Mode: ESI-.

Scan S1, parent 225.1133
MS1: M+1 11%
51.0081:38 59.0138:999[C2H3O2- (C10H14O2 lost)] 69.0864:34 69.0898:69 104.9278:62 109.0655:38 125.0437:41 165.0560:52[C9H9O3- (C3H8O lost)] 171.7959:33 177.7987:32 180.1386:34 225.1128:328[C12H17O4- precursor]
ID: Ion C12H17O4-, likely [M-H]- of C12H18O4; structure open. Elutes at 425 s. CE 30.
Possible structures for C12H18O4 [M-H]- (probability): 20% 12-hydroxyjasmonic acid, O=C(O)CC1CCC(=O)C1CC=CCCO; 6% 4'-hydroxyjasmonic acid, CC(O)C=CCC1C(=O)CCC1CC(=O)O; 74% not listed

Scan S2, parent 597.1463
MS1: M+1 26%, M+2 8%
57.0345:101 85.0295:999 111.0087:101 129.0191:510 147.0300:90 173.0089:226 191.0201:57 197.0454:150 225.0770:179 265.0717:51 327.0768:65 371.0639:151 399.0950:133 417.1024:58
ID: No formula scored well. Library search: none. Elutes at 420 s. CE 30.

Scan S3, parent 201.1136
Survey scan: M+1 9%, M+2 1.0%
59.0138:999[C2H3O2- (C8H14O2 lost)] 69.0348:42[C4H5O- (C6H12O3 lost)] 85.0293:320[C4H5O2- (C6H12O2 lost)] 89.9394:35 97.0656:477[C6H9O- (C4H8O3 lost)] 100.9533:54 116.9284:76 116.9397:43 116.9485:44 144.9435:54 157.9431:42 201.1136:291[C10H17O4- precursor]
ID: Tentative composition C10H17O4-. Elutes at 453 s. CE 30.

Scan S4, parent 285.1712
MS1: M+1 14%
68.9165:27 71.0500:45[C4H7O-] 73.0293:103[C3H5O2-] 80.0168:28 87.0450:221[C4H7O2- (C11H18O3 lost)] 100.8509:29 110.0934:29 113.0240:68[C5H5O3- (C10H20O2 lost)] 139.0767:42[C8H11O2- (C7H14O3 lost)] 181.1252:29 183.9123:33 213.1528:38 285.1704:999[C15H25O5- precursor]
ID: Tentative composition C15H25O5-. Elutes at 463 s. CE 30.

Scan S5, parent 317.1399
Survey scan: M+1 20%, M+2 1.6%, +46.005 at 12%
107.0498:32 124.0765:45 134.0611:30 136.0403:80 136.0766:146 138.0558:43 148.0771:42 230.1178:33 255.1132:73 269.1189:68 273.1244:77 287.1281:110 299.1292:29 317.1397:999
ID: Tentative composition C18H21O5-. Elutes at 453 s. CE 30.

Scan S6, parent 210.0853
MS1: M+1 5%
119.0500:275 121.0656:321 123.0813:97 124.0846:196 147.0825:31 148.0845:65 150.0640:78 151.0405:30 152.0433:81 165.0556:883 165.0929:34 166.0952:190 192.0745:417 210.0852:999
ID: Ion C11H13O4-, likely [M-H]- of C11H14O4; structure open. The selected precursor is its M+1 isotope peak. Elutes at 426 s. CE 30.

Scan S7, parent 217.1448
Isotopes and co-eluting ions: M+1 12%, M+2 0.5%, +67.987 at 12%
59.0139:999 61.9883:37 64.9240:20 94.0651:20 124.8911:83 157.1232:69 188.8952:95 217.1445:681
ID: Tentative formulas, best first: C11H21O4- (48% of fragment height). If right, neutral C11H22O4, [M-H]-. Under C11H21O4-: main product ions: 157.1232 C9H17O2-, 59.0139 C2H3O2-. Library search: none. Elutes at 451 s. CE 30.

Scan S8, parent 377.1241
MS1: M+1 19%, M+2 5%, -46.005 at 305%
136.0166:21 138.0324:58 151.0398:56[C8H7O3-] 153.0556:999[C8H9O3-] 205.0386:21 211.0609:27 377.1239:376[C19H21O8- precursor]
ID: Tentative composition C19H21O8-. Elutes at 423 s. CE 30.

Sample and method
Acquired on: Thermo Scientific Q Exactive Plus
